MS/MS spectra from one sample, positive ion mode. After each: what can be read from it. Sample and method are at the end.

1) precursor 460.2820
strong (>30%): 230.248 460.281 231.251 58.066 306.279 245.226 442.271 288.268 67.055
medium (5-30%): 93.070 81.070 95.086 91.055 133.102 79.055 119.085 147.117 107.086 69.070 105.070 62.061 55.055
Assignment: Precursor loses H2O to 442.271. Low-mass fragments fit 147.117 C11H15+, 133.102 C10H13+, 119.085 C9H11+, 107.086 C8H11+, 105.070 C8H9+, 95.086 C7H11+, 93.070 C7H9+, 91.055 C7H7+, 81.070 C6H9+, 79.055 C6H7+, 69.070 C5H9+, 67.055 C5H7+, 62.061 C2H8NO+, 58.066 C3H8N+, 55.055 C4H7+. Commonly read as 91.055 (benzyl or tropylium), though other structures fit. Formula: undetermined. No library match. It comes off at 5.6 min.

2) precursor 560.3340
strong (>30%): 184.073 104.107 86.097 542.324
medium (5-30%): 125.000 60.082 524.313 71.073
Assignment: Likely formula C28H50NO8P ([M+H]+, ion C28H51NO8P+). Class: Glycerophospholipids. It comes off at 5.5 min.
Peaks:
  60.082 = C3H10N+
  86.097 = C5H12N+
  104.107 = C5H14NO+
  125.000 = C2H6O4P+
  184.073 = C5H15NO4P+
  524.313 = C28H47NO6P+
  542.324 = C28H49NO7P+

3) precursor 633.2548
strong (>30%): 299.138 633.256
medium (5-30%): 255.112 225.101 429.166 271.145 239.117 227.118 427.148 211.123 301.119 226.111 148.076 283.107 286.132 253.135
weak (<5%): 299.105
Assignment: Tentative composition C33H37N4O9+. The call may need more than this one scan. It comes off at 5.5 min.
Peaks:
  148.076 = C9H10NO+
  211.123 = C14H15N2+
  227.118 = C14H15N2O+
  253.135 = C16H17N2O+
  255.112 = C15H15N2O2+
  271.145 = C16H19N2O2+
  299.105 = C16H15N2O4+
  299.138 = C14H21NO6+•
  301.119 = C16H17N2O4+
  427.148 = C17H23N4O9+
  429.166 = C22H25N2O7+
  633.256 = precursor

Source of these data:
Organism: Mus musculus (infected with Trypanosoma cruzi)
MS platform: Q Exactive
Extract: methanol (100%)
Material: blood plasma
Health: acute Chagas disease
Latitude and longitude as deposited: 35.19 N, 97.44 W
Method: polar C18, positive mode, Q Exactive
Treatment: carnitine
Title: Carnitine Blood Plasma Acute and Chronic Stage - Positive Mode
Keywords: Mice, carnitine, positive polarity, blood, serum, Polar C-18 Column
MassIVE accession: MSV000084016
